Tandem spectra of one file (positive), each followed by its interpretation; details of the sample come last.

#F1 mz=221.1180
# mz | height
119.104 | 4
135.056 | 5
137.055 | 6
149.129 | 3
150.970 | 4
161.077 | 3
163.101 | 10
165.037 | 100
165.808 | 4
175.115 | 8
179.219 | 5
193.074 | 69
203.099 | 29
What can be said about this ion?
Ion formula C13H17O3+; adduct and structure open. This scan alone may not settle the call. Much of the strong signal is not assigned to this ion. Retention time: 10.3 min.

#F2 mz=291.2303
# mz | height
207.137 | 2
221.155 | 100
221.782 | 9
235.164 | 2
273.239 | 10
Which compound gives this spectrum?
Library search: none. Ranked ion formulas (unconfirmed): C19H31O2+ (45% of fragment height). Retention time: 10.3 min.

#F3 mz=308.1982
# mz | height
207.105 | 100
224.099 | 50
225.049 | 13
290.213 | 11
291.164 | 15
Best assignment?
Ion C16H26N3O3+, likely [M+H]+ of C16H25N3O3; structure open. This scan alone may not settle the call. Confidence 0.91. Retention time: 10.0 min.

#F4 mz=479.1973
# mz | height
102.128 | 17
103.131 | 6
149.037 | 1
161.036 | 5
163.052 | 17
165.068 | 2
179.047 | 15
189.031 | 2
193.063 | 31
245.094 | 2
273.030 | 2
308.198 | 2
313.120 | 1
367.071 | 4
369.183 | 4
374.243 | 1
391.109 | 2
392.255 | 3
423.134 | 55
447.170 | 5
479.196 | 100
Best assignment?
Best ion formula, uncertain: C21H37O8P2+. Confidence 0.63. Retention time: 9.8 min.
Peak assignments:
479.196 = C21H37O8P2+ precursor
447.170 = C20H33O7P2+ (loss of CH4O)
423.134 = C17H29O8P2+ (loss of C4H8)
369.183 = C19H30O5P+ (loss of C2H7O3P)
367.071 = C13H21O8P2+ (loss of C8H16)
273.030 = C7H15O7P2+
245.094 = C11H18O4P+
193.063 = C7H14O4P+
179.047 = C6H12O4P+
165.068 = C6H14O3P+
163.052 = C6H12O3P+
161.036 = C6H10O3P+

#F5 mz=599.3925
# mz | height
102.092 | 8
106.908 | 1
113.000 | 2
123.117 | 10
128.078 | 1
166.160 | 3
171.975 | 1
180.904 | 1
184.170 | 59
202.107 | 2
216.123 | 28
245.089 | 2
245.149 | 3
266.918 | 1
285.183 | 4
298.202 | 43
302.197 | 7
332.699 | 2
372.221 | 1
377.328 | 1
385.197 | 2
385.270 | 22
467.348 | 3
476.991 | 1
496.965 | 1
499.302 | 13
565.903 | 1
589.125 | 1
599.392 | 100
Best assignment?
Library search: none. No confident formula. By mass alone: 166.160 C11H20N+, 123.117 C9H15+. Retention time: 10.2 min.

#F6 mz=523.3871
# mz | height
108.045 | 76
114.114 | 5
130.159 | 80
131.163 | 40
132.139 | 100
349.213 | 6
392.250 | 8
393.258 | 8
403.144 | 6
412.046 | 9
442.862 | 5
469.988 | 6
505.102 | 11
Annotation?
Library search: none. No confident formula. By mass alone: 132.139 C7H18NO+, 130.159 C8H20N+. Retention time: 10.2 min.

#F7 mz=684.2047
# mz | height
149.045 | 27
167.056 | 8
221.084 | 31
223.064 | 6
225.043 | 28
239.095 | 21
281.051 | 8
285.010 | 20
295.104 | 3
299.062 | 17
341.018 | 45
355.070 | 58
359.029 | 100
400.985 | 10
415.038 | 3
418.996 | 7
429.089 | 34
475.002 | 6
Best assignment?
Reads as siloxane background ion. Confidence 0.95. Retention time: 9.8 min.

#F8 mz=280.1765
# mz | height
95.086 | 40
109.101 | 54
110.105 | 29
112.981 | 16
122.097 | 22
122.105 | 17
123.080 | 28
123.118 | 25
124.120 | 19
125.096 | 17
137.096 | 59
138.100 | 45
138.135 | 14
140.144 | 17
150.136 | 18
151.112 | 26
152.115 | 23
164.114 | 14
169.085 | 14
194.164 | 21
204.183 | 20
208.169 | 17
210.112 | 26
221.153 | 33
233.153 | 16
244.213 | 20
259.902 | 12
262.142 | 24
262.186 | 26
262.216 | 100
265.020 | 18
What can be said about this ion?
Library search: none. No confident formula. By mass alone: 140.144 C9H18N+, 122.097 C8H12N+, 109.101 C8H13+, 95.086 C7H11+. Retention time: 9.8 min.

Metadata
Species: Homo sapiens
Acquired on: LTQ Orbitrap Velos
Study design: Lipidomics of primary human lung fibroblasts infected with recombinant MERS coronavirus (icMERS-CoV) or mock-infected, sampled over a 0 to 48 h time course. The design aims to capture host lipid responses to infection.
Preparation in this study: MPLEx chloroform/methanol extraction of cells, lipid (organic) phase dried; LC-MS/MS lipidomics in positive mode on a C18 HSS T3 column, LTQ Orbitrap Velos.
Material: primary lung fibroblasts
Treatment: mock infection (control)
Method: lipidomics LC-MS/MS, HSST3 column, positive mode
Time: 24 h
Study: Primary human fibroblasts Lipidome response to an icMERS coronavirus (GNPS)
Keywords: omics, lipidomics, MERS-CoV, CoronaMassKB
